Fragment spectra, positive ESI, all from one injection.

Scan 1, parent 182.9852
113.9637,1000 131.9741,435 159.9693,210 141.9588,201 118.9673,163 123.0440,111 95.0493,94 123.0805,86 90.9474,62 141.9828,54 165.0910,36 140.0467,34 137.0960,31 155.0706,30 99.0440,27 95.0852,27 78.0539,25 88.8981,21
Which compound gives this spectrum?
Probably not a sample metabolite as such: iron adduct ion, FeC5H7N2O2+. This scan alone may not settle the call. Confidence 0.92. Elutes at 4.4 min.

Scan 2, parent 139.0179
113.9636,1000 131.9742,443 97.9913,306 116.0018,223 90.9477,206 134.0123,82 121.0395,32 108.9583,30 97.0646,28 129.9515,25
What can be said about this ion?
Reads as inorganic or metal-containing ion. This scan alone may not settle the call. Confidence 0.78. Elutes at 4.4 min.

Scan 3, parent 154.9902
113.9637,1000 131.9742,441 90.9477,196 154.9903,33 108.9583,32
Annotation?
Reads as inorganic or metal-containing ion. Confidence 0.80. Elutes at 4.5 min.

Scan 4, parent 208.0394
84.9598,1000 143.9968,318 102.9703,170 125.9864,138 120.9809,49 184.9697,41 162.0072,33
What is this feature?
Probably not a sample metabolite as such: calcium adduct ion, CaC7H10N3O2+. Confidence 0.80. Elutes at 4.6 min.

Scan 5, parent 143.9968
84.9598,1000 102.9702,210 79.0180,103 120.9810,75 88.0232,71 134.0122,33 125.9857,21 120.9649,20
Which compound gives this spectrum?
Probably not a sample metabolite as such: calcium adduct ion, CaC3H6NO3+. Confidence 0.58. Elutes at 4.6 min.

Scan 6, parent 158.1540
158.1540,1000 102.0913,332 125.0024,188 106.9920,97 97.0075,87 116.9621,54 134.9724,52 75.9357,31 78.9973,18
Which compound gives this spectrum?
Ion C9H20NO+, likely [M+H]+ of C9H19NO; structure open. Elutes at 4.6 min.

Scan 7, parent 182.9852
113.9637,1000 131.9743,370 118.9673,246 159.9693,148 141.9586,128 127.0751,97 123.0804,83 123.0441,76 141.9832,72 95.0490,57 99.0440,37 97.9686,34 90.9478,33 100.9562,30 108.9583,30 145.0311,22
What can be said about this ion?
Reads as inorganic or metal-containing ion. Confidence 0.80. Elutes at 4.7 min.

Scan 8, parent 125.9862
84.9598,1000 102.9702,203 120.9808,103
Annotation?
Probably not a sample metabolite as such: calcium adduct ion, CaC3H4NO2+. Confidence 0.65. Elutes at 4.7 min.

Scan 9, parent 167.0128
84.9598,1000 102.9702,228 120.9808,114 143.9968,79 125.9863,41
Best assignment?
Reads as inorganic or metal-containing ion. Confidence 0.80. Elutes at 4.8 min.

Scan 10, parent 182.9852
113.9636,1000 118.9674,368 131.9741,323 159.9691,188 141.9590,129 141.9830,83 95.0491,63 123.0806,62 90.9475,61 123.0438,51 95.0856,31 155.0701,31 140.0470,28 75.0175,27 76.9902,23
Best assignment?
Reads as inorganic or metal-containing ion. This scan alone may not settle the call. Confidence 0.78. Elutes at 5.2 min.

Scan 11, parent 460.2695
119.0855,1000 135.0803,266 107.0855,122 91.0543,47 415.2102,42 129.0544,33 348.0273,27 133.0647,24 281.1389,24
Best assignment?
Ion formula probably C26H38NO6+. This scan alone may not settle the call. Confidence 0.69. Elutes at 5.2 min.
Peak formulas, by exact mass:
- 415.2102 C24H31O6+ loss of C2H7N
- 135.0803 C9H11O+
- 119.0855 C9H11+
- 107.0855 C8H11+
- 91.0543 C7H7+

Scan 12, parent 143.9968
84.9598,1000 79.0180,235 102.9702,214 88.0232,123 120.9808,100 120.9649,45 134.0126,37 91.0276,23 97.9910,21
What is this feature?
Probably not a sample metabolite as such: calcium adduct ion, CaC3H6NO3+. Confidence 0.58. Elutes at 5.2 min.

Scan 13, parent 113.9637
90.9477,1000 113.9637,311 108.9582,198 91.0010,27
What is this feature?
Reads as inorganic or metal-containing ion. This scan alone may not settle the call. Confidence 0.54. Elutes at 5.3 min.

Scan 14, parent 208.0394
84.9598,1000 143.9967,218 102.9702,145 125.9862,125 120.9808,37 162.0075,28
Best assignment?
Probably not a sample metabolite as such: calcium adduct ion, CaC7H10N3O2+. Confidence 0.80. Elutes at 5.5 min.

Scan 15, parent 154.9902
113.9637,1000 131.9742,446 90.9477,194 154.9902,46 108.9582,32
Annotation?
Reads as inorganic or metal-containing ion. Confidence 0.80. Elutes at 5.5 min.

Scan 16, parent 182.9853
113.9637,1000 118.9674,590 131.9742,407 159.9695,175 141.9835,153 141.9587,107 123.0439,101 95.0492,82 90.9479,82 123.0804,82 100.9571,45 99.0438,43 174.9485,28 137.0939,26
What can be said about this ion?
Reads as inorganic or metal-containing ion. Confidence 0.80. Elutes at 5.7 min.

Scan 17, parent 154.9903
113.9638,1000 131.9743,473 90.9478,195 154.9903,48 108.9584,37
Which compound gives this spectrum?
Reads as inorganic or metal-containing ion. Confidence 0.80. Elutes at 6.1 min.

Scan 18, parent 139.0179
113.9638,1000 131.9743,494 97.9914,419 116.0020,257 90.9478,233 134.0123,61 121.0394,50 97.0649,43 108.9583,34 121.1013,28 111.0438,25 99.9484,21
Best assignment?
Reads as inorganic or metal-containing ion. This scan alone may not settle the call. Confidence 0.78. Elutes at 6.1 min.

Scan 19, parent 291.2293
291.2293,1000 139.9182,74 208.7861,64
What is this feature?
Composition C17H32NaO2+; not identified further. This ion alone may not settle the call. Elutes at 6.2 min.

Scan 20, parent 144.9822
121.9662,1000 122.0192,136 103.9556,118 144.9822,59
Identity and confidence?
Reads as inorganic or metal-containing ion. Confidence 0.80. Elutes at 6.2 min.

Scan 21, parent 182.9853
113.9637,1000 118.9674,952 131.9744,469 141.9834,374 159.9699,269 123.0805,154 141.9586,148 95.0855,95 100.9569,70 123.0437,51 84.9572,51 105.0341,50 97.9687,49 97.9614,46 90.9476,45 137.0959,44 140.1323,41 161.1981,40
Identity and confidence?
Reads as inorganic or metal-containing ion. Confidence 0.80. Elutes at 6.2 min.

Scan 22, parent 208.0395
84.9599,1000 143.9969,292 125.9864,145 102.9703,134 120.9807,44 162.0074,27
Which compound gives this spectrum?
Probably not a sample metabolite as such: calcium adduct ion, CaC7H10N3O2+. Confidence 0.80. Elutes at 6.3 min.

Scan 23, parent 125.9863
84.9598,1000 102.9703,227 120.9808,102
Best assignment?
Probably not a sample metabolite as such: calcium adduct ion, CaC3H4NO2+. Confidence 0.65. Elutes at 6.3 min.

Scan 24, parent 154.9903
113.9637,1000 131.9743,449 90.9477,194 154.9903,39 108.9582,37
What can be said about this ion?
Reads as inorganic or metal-containing ion. Confidence 0.80. Elutes at 6.4 min.

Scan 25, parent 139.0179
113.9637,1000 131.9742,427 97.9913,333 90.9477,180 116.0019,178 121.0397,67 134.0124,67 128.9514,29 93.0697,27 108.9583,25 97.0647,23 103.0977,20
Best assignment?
Reads as inorganic or metal-containing ion. This scan alone may not settle the call. Confidence 0.77. Elutes at 6.5 min.

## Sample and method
Study organism: Homo sapiens
Mass spectrometer: Q Exactive
Extract: ethanol
Material: surface swab
Setting: house
Dataset: Homechem LCMS data
